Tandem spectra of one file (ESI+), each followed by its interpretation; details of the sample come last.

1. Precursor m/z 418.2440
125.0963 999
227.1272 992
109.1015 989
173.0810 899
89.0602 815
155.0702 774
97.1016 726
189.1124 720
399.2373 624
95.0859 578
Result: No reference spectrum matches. Ranked ion formulas (unconfirmed): C20H36NO8+ (score 0.42, explains 82%). Low-mass fragments fit 109.1015 C8H13+, 97.1016 C7H13+, 95.0859 C7H11+, 89.0602 C4H9O2+. Often a marker: 89.0602 (polyethylene glycol unit); isomers are possible. tR 4.4 min.

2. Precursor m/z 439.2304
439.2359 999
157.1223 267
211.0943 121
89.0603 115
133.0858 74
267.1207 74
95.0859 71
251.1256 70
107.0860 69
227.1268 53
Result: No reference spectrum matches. Ranked ion formulas (unconfirmed): C21H36NaO8+ (score 0.17, explains 100%). Low-mass fragments fit 107.0860 C8H11+, 95.0859 C7H11+, 89.0603 C4H9O2+. Often a marker: 89.0603 (polyethylene glycol unit); isomers are possible. tR 4.2 min.

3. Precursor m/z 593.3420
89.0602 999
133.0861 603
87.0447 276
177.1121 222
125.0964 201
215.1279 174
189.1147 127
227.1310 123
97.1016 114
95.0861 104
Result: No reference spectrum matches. No formula scored well. Low-mass fragments fit 97.1016 C7H13+, 95.0861 C7H11+, 89.0602 C4H9O2+, 87.0447 C4H7O2+. Often a marker: 89.0602 (polyethylene glycol unit); isomers are possible. tR 4.3 min.

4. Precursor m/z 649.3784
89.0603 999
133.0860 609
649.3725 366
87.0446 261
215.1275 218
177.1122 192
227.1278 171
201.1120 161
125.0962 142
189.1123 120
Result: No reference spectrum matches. Ranked ion formulas (unconfirmed): C32H57O13+ (score 0.18, explains 90%). Low-mass fragments fit 89.0603 C4H9O2+, 87.0446 C4H7O2+. Often a marker: 89.0603 (polyethylene glycol unit); isomers are possible. tR 4.2 min.

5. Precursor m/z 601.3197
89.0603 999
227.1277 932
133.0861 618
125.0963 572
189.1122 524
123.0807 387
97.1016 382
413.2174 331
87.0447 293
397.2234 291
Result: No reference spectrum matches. Ranked ion formulas (unconfirmed): C30H49O12+ (score 0.47, explains 100%); C28H50NaO12+ (score 0.13, explains 100%); C34H49O7S+ (score 0.08, explains 100%). Low-mass fragments fit 97.1016 C7H13+, 89.0603 C4H9O2+, 87.0447 C4H7O2+. Often a marker: 89.0603 (polyethylene glycol unit); isomers are possible. tR 4.3 min.

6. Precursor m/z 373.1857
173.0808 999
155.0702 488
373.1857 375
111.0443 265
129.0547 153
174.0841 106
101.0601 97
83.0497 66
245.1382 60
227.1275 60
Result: C18H29O8+; most likely C18H28O8 as [M+H]+. No structure assigned. tR 4.4 min.
Peak formulas, by exact mass: 373.1857 C18H29O8+ (precursor); 245.1382 C12H21O5+; 227.1275 C12H19O4+; 173.0808 C8H13O4+; 155.0702 C8H11O3+; 129.0547 C6H9O3+; 111.0443 C6H7O2+; 101.0601 C5H9O2+; 83.0497 C5H7O+
Possible structures for C18H28O8 [M+H]+ (probability): O=C1CCCCC(=O)OCCOC(=O)CCCCC(=O)OCCCCO1 (in silico), p=12%; O=C1CCCCC(=O)OCCCCOC(=O)CCC(=O)OCCCCO1 (in silico), p=3%; not listed, p=85%

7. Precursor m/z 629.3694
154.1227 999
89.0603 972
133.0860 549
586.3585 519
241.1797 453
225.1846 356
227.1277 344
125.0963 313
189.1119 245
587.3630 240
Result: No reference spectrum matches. No formula scored well. Low-mass fragments fit 89.0603 C4H9O2+. Often a marker: 89.0603 (polyethylene glycol unit); isomers are possible. tR 4.4 min.

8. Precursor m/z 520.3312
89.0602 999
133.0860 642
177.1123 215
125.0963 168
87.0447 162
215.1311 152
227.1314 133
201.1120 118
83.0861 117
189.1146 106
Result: Likely undecaethylene glycol, OCCOCCOCCOCCOCCOCCOCCOCCOCCOCCOCCO (C22H46O12, [M+NH4]+). tR 4.3 min.
Peak formulas, by exact mass: 227.1314 C15H17NO+•; 215.1311 C14H17NO+•; 201.1120 C10H17O4+; 189.1146 C12H15NO+•; 125.0963 C8H13O+; 89.0602 C4H9O2+ (*CCOCCO); 87.0447 C4H7O2+; 83.0861 C6H11+
Possible structures for C22H46O12 [M+NH4]+ (probability): undecaethylene glycol, OCCOCCOCCOCCOCCOCCOCCOCCOCCOCCOCCO, p=76%; not listed, p=24%

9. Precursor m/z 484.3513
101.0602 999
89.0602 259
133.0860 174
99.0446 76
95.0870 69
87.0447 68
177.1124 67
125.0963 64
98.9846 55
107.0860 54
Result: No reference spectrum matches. No formula scored well. Low-mass fragments fit 107.0860 C8H11+, 99.0446 C5H7O2+, 89.0602 C4H9O2+, 87.0447 C4H7O2+. Often a marker: 89.0602 (polyethylene glycol unit); isomers are possible. tR 4.4 min.

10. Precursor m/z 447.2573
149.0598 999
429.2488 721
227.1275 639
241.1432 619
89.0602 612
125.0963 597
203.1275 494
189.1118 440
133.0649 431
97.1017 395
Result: Tentative composition C22H39O9+. tR 4.3 min.
Peak formulas, by exact mass: 429.2488 C22H37O8+; 241.1432 C13H21O4+; 227.1275 C12H19O4+; 203.1275 C10H19O4+; 189.1118 C9H17O4+; 149.0598 C9H9O2+; 133.0649 C9H9O+; 125.0963 C8H13O+; 97.1017 C7H13+; 89.0602 C4H9O2+

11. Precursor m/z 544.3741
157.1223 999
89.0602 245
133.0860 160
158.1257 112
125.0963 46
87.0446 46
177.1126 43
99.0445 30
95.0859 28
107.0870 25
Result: Tentatively CCCCCCC(=O)OCCOCCOCCOCCOCCOCCOCCOCCOCCO (C25H50O11, [M+NH4]+). tR 4.3 min.
Peak formulas, by exact mass: 157.1223 C9H17O2+; 125.0963 C8H13O+; 89.0602 C4H9O2+; 87.0446 C4H7O2+
Possible structures for C25H50O11 [M+NH4]+ (probability): CCCCCCC(=O)OCCOCCOCCOCCOCCOCCOCCOCCOCCO, p=60%; not listed, p=40%

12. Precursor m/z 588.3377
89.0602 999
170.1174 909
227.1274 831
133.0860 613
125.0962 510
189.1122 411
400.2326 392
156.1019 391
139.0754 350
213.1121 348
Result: Tentative composition C29H50NO11+. tR 4.4 min.
Peak formulas, by exact mass: 400.2326 C20H34NO7+; 227.1274 C12H19O4+; 213.1121 C11H17O4+; 189.1122 C9H17O4+; 170.1174 C9H16NO2+; 156.1019 C8H14NO2+; 139.0754 C8H11O2+; 125.0962 C8H13O+; 89.0602 C4H9O2+

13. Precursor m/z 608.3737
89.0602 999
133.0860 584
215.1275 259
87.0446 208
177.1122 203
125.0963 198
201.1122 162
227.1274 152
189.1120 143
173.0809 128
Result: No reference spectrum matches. No formula scored well. Low-mass fragments fit 89.0602 C4H9O2+, 87.0446 C4H7O2+. Often a marker: 89.0602 (polyethylene glycol unit); isomers are possible. tR 4.3 min.

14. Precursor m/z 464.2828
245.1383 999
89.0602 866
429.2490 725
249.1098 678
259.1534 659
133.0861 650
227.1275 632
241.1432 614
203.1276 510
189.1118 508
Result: Tentative composition C22H42NO9+. tR 4.2 min.
Peak formulas, by exact mass: 429.2490 C22H37O8+; 259.1534 C13H23O5+; 245.1383 C12H21O5+; 241.1432 C13H21O4+; 227.1275 C12H19O4+; 203.1276 C10H19O4+; 189.1118 C9H17O4+; 89.0602 C4H9O2+

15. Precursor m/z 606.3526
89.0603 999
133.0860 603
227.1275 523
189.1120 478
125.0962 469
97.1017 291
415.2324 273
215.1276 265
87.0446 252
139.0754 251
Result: Tentative composition C29H52NO12+. tR 4.4 min.
Peak formulas, by exact mass: 415.2324 C21H35O8+; 227.1275 C12H19O4+; 215.1276 C11H19O4+; 189.1120 C9H17O4+; 139.0754 C8H11O2+; 125.0962 C8H13O+; 97.1017 C7H13+; 89.0603 C4H9O2+; 87.0446 C4H7O2+

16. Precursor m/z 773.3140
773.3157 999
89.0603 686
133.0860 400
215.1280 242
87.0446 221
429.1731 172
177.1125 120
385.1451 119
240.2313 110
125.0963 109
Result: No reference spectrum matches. No formula scored well. Low-mass fragments fit 89.0603 C4H9O2+, 87.0446 C4H7O2+. Often a marker: 89.0603 (polyethylene glycol unit); isomers are possible. tR 4.3 min.

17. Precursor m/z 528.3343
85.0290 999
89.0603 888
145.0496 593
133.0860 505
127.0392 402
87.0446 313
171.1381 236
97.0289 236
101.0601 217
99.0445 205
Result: Tentatively CCCCCCCCCCCCOC1OC(CO)C(OC2OC(CO)C(O)C(O)C2O)C(O)C1O or a related isomer (C24H46O11, [M+NH4]+). tR 4.4 min.
Peak formulas, by exact mass: 171.1381 C10H19O2+; 145.0496 C6H9O4+; 127.0392 C6H7O3+; 101.0601 C5H9O2+; 99.0445 C5H7O2+; 97.0289 C5H5O2+; 89.0603 C4H9O2+; 87.0446 C4H7O2+; 85.0290 C4H5O2+

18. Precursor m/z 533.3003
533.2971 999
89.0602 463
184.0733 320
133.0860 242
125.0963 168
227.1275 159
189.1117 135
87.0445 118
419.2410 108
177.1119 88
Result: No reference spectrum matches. No formula scored well. Low-mass fragments fit 89.0602 C4H9O2+, 87.0445 C4H7O2+. Often a marker: 89.0602 (polyethylene glycol unit); isomers are possible. tR 4.4 min.

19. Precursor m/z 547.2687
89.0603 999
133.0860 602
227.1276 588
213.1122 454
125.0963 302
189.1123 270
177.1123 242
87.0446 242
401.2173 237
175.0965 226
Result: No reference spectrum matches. No formula scored well. Low-mass fragments fit 89.0603 C4H9O2+, 87.0446 C4H7O2+. Often a marker: 89.0603 (polyethylene glycol unit); isomers are possible. tR 4.3 min.

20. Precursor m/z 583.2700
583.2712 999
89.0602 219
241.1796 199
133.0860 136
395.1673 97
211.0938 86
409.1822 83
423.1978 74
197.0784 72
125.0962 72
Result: Tentative composition C27H44NaO12+. This ion alone may not settle the call. tR 4.4 min.
Peak formulas, by exact mass: 583.2712 C27H44NaO12+ (precursor); 423.1978 C20H32NaO8+; 409.1822 C19H30NaO8+; 395.1673 C18H28NaO8+; 241.1796 C14H25O3+; 211.0938 C9H16NaO4+; 197.0784 C8H14NaO4+; 125.0962 C8H13O+; 89.0602 C4H9O2+

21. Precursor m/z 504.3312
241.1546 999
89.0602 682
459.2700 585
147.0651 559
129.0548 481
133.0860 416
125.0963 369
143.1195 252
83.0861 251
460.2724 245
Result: Tentative composition C29H46NO6+. The call may need more than this one scan. tR 4.4 min.
Peak formulas, by exact mass: 147.0651 C6H11O4+; 129.0548 C6H9O3+; 125.0963 C8H13O+; 83.0861 C6H11+

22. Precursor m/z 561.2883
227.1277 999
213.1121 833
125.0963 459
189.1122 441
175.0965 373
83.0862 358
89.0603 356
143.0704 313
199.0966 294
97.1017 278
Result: Tentative composition C27H45O12+. tR 4.4 min.
Peak formulas, by exact mass: 227.1277 C12H19O4+; 213.1121 C11H17O4+; 199.0966 C10H15O4+; 189.1122 C9H17O4+; 175.0965 C8H15O4+; 143.0704 C7H11O3+; 125.0963 C8H13O+; 97.1017 C7H13+; 89.0603 C4H9O2+; 83.0862 C6H11+

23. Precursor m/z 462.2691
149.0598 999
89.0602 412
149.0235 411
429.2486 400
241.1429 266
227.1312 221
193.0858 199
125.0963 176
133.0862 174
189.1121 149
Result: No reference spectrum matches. No formula scored well. Low-mass fragments fit 89.0602 C4H9O2+. Often a marker: 89.0602 (polyethylene glycol unit); isomers are possible. tR 4.3 min.

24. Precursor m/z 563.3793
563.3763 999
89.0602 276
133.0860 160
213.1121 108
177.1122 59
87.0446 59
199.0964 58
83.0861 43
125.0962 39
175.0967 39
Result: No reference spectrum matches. Ranked ion formulas (unconfirmed): C29H55O10+ (score 0.50, explains 81%); C30H51N4O6+ (score 0.11, explains 85%). If right, neutral C29H54O10, [M+H]+. Assuming C29H55O10+: main product ions: 213.1121 C11H17O4+, 199.0964 C10H15O4+, 175.0967 C8H15O4+, 125.0962 C8H13O+, 89.0602 C4H9O2+, 87.0446 C4H7O2+, 83.0861 C6H11+. tR 4.2 min.

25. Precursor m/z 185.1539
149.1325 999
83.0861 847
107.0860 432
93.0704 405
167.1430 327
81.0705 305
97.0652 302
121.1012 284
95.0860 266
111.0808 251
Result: [M+H]+ of C11H20O2; probably delta-Undecalactone, CCCCCCC1CCCC(=O)O1 or a near isomer. Likely class: Lactones. tR 4.2 min.
Peak formulas, by exact mass: 167.1430 C11H19O+; 149.1325 C11H17+; 121.1012 C9H13+; 111.0808 C7H11O+; 107.0860 C8H11+; 97.0652 C6H9O+; 95.0860 C7H11+; 93.0704 C7H9+; 83.0861 C6H11+; 81.0705 C6H9+
Possible structures (probability): delta-Undecalactone, CCCCCCC1CCCC(=O)O1 as [M+H]+, p=23%; 3S-hydroxy-undecanoic acid, CCCCCCCCC(O)CC(=O)O as [M+H-H2O]+, p=5%; gamma-Undecalactone, CCCCCCCC1CCC(=O)O1 as [M+H]+, p=5%; CCCCCCC1(C)CCC(=O)O1 as [M+H]+, p=4%; not listed, p=63%

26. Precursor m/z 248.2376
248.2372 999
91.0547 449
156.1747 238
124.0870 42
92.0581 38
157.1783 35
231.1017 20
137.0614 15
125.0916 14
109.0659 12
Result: C17H30N+; most likely C17H30N as [M]+. No structure assigned. Likely class: Benzene and substituted derivatives. tR 4.2 min.
Peak formulas, by exact mass: 248.2372 C17H30N+ (precursor); 156.1747 C10H22N+; 91.0547 C7H7+
Possible structures for C17H30N [M]+ (probability): Benzyl-dimethyl-octylammonium, CCCCCCCC[N+](C)(C)Cc1ccccc1, p=20%; not listed, p=80%

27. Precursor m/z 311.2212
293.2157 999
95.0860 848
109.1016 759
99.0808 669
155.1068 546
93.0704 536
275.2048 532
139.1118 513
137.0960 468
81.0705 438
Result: The ion is C18H31O4+. Likely class: Fatty Acyls. tR 4.3 min.
Peak formulas, by exact mass: 155.1068 C9H15O2+; 139.1118 C9H15O+; 137.0960 C9H13O+; 109.1016 C8H13+; 99.0808 C6H11O+; 95.0860 C7H11+; 93.0704 C7H9+; 81.0705 C6H9+

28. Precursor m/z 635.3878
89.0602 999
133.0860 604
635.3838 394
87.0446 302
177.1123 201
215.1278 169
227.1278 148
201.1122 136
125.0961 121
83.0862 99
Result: Likely HO-PEG14-OH, OCCOCCOCCOCCOCCOCCOCCOCCOCCOCCOCCOCCOCCOCCO (C28H58O15, [M+H]+). Likely class: Organooxygen compounds. A better scan would help confirm this. tR 4.2 min.
Peak formulas, by exact mass: 635.3838 C28H59O15+ (precursor); 227.1278 C12H19O4+; 215.1278 C11H19O4+; 201.1122 C10H17O4+; 125.0961 C8H13O+; 89.0602 C4H9O2+ (*CCOCCO); 87.0446 C4H7O2+; 83.0862 C6H11+
Possible structures for C28H58O15 [M+H]+ (probability): HO-PEG14-OH, OCCOCCOCCOCCOCCOCCOCCOCCOCCOCCOCCOCCOCCOCCO, p=72%; not listed, p=28%

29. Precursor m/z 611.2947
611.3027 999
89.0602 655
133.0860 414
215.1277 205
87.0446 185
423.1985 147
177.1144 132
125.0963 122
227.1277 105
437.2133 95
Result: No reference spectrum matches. No formula scored well. Low-mass fragments fit 89.0602 C4H9O2+, 87.0446 C4H7O2+. Often a marker: 89.0602 (polyethylene glycol unit); isomers are possible. tR 4.4 min.

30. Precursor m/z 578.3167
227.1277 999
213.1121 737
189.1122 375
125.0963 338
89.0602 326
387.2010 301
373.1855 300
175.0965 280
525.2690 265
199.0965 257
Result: Tentative composition C27H48NO12+. tR 4.4 min.
Peak formulas, by exact mass: 525.2690 C27H41O10+; 387.2010 C19H31O8+; 373.1855 C18H29O8+; 227.1277 C12H19O4+; 213.1121 C11H17O4+; 199.0965 C10H15O4+; 189.1122 C9H17O4+; 175.0965 C8H15O4+; 125.0963 C8H13O+; 89.0602 C4H9O2+

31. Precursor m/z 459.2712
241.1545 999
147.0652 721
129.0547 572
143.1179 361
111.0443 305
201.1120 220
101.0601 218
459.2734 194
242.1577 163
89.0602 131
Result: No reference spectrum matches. Ranked ion formulas (unconfirmed): C22H39N2O8+ (score 0.12, explains 89%). Low-mass fragments fit 89.0602 C4H9O2+. tR 4.3 min.

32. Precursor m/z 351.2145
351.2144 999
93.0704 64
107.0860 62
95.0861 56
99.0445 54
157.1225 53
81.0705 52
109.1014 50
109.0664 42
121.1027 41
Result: Tentative composition C20H31O5+. A better scan would help confirm this. tR 4.2 min.

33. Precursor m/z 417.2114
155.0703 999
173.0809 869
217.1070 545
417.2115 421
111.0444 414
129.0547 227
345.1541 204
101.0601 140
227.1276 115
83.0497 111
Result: C20H33O9+; most likely C20H32O9 as [M+H]+. No structure assigned. tR 4.3 min.
Peak formulas, by exact mass: 417.2115 C20H33O9+ (precursor); 345.1541 C16H25O8+; 227.1276 C12H19O4+; 217.1070 C10H17O5+; 173.0809 C8H13O4+; 155.0703 C8H11O3+; 129.0547 C6H9O3+; 111.0444 C6H7O2+; 101.0601 C5H9O2+; 83.0497 C5H7O+
Possible structures for C20H32O9 [M+H]+ (probability): O=C1CCCCC(=O)OCCOCCOC(=O)CCCCC(=O)OCCCCO1 (in silico), p=12%; CC1CCOC(=O)CCCCC(=O)OCCOCCOC(=O)CCCCC(=O)O1 (in silico), p=3%; not listed, p=85%

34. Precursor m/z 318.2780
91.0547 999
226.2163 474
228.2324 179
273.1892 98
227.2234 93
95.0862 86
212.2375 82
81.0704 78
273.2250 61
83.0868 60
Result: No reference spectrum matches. Ranked ion formulas (unconfirmed): C21H36NO+ (score 0.72, explains 52%). If right, neutral C21H35NO, [M+H]+. Assuming C21H36NO+: peaks explained: 228.2324 C14H30NO+, 226.2163 C14H28NO+, 212.2375 C14H30N+, 95.0862 C7H11+, 91.0547 C7H7+, 81.0704 C6H9+. tR 4.2 min.

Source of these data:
Organism or sample type: Homo sapiens
Acquired on: Q Exactive
Preparation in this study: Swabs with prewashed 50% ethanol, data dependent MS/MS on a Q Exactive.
Extract: 50% ethanol swab
Material: skin or object surface swab
Dataset: MS Group 4 Person 4.1 through 4.4
